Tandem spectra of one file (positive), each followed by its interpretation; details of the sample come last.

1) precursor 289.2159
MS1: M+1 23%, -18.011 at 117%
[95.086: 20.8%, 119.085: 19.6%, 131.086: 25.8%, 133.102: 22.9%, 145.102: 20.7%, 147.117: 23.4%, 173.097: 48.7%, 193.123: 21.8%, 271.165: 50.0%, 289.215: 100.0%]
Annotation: Low-mass fragments fit 147.117 C11H15+, 145.102 C11H13+, 133.102 C10H13+, 131.086 C10H11+, 119.085 C9H11+, 95.086 C7H11+. Formula: undetermined. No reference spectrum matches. RT 9.8 min. CE 32.

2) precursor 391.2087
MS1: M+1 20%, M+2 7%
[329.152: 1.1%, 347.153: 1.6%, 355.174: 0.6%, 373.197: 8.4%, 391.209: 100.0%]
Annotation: Ion formula probably C20H32NaO6+. RT 9.8 min. CE 32.

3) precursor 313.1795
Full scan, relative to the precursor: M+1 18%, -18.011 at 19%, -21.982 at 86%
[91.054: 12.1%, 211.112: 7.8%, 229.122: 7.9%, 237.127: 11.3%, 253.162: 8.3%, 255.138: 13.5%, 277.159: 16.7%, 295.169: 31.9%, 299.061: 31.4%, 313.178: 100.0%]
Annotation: Precursor loses H2O to 295.169, 2 H2O to 277.159. Low-mass fragments fit 91.054 C7H7+. Formula: undetermined. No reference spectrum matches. RT 9.8 min. CE 32.

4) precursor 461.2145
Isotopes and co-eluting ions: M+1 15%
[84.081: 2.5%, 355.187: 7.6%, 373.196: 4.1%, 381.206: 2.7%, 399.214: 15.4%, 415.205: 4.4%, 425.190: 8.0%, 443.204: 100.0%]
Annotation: C23H34NaO8+; most likely C23H34O8 as [M+Na]+. No structure assigned. A better scan would help confirm this. (p = 0.72). RT 9.8 min. CE 32.
Peak assignments: 355.187 C20H28NaO4+; 399.214 C22H32NaO5+ (loss of CH2O3); 443.204 C23H32NaO7+ (loss of H2O)

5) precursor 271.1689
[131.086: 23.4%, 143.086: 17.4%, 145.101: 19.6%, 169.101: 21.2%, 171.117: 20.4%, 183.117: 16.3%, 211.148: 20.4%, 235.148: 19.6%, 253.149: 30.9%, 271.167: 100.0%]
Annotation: Precursor loses 2 H2O to 235.148, C2H4O2 to 211.148. Low-mass fragments fit 171.117 C13H15+, 169.101 C13H13+, 145.101 C11H13+, 143.086 C11H11+, 131.086 C10H11+. Formula: undetermined. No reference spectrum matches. The spectrum may be mixed. RT 9.8 min. CE 32.

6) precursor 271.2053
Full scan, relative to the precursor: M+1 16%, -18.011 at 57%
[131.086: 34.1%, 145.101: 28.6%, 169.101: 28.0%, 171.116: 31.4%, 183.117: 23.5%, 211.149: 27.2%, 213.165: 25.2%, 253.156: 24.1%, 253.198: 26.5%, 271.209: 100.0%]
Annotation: Low-mass fragments fit 169.101 C13H13+, 145.101 C11H13+, 131.086 C10H11+. Formula: undetermined. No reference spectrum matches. RT 9.8 min. CE 32.

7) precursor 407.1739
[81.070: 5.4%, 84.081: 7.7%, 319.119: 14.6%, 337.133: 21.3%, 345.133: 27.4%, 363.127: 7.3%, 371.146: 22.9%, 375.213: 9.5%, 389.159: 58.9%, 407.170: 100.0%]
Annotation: Low-mass fragments fit 84.081 C5H10N+, 81.070 C6H9+. Formula: undetermined. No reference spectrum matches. The spectrum may be mixed. RT 9.8 min. CE 32.

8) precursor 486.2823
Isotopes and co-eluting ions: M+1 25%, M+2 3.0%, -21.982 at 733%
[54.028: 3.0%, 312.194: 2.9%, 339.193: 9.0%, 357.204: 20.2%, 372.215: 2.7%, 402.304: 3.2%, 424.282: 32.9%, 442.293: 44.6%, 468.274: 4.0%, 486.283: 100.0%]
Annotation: C26H41NNaO6+; most likely C26H41NO6 as [M+Na]+. No structure assigned. (p = 0.83). RT 9.8 min. CE 32.
Peak assignments: 312.194 C18H27NNaO2+; 339.193 C20H28NaO3+; 357.204 C20H30NaO4+; 372.215 C20H31NNaO4+; 424.282 C25H39NNaO3+ (loss of CH2O3); 442.293 C25H41NNaO4+ (loss of CO2); 468.274 C26H39NNaO5+ (loss of H2O); 486.283 C26H41NNaO6+ (precursor)

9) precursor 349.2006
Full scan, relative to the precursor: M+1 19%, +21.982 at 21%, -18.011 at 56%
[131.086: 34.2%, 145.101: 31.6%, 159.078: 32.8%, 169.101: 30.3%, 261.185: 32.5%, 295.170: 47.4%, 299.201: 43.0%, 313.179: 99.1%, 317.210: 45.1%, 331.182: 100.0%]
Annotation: Ion formula probably C20H29O5+. RT 9.8 min. CE 32.

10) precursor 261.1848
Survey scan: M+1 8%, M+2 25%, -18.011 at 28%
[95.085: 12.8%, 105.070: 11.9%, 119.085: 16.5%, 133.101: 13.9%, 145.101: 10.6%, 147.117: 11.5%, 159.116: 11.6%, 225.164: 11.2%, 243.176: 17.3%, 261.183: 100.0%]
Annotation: Precursor loses 2 H2O to 225.164. Low-mass fragments fit 159.116 C12H15+, 147.117 C11H15+, 145.101 C11H13+, 133.101 C10H13+, 119.085 C9H11+, 105.070 C8H9+, 95.085 C7H11+. Formula: undetermined. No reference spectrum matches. RT 9.8 min. CE 32.

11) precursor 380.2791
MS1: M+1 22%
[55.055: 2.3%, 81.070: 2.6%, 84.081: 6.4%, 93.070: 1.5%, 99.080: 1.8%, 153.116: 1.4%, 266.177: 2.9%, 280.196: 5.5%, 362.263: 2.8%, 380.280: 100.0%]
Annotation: Ion formula probably C22H38NO4+. RT 9.8 min. CE 32.

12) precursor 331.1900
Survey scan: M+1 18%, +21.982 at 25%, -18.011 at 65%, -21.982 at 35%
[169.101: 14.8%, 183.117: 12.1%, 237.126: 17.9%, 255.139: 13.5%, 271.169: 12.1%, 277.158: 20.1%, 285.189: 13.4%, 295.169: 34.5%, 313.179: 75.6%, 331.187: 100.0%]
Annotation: Precursor loses H2O to 313.179, 2 H2O to 295.169, 3 H2O to 277.158, C2H4O2 to 271.169. Formula: undetermined. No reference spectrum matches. RT 9.8 min. CE 32.

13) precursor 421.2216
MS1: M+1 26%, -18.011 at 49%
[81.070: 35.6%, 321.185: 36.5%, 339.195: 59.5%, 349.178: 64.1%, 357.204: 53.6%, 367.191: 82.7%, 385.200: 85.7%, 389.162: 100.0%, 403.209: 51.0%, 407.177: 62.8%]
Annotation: Ion formula probably C23H33O7+. A better scan would help confirm this. (p = 0.88). RT 9.8 min. CE 32.
Peak assignments: 81.070 C6H9+; 321.185 C22H25O2+; 339.195 C22H27O3+ (loss of CH6O4); 367.191 C23H27O4+ (loss of 3 H2O); 385.200 C23H29O5+ (loss of 2 H2O)
Candidates for C23H32O7 [M+H]+, with the chance of each: CC12CCC3C(CCC4(O)CC(O)CCC34C(=O)O)C1(O)CCC2C1=CC(=O)OC1 (0.17); something else (0.83)

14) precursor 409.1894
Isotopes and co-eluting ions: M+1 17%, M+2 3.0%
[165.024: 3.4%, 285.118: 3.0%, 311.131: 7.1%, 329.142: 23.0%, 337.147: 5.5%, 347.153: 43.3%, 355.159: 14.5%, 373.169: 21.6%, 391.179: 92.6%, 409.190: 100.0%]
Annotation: Reads as metal adduct ion. (p = 0.63). RT 9.8 min. CE 32.

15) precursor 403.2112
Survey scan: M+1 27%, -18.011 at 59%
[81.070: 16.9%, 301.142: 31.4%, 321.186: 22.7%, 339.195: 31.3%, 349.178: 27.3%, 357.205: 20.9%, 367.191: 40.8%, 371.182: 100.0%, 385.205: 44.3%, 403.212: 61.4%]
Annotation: Ion formula C23H31O6+; adduct and structure open. A better scan would help confirm this. RT 9.8 min. CE 32.

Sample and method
Sample origin: Homo sapiens
Acquired on: Thermo Q Exactive HF-X Orbitrap
Sample: clinical group: low semen quality; birth outcome: Not-live birth; material: seminal plasma; seminal quality: LSQ; chromatography: Reversed phase; Acquity UPLC HSS T3 C18 (100 x 2.1mm, 1.8um)
Title: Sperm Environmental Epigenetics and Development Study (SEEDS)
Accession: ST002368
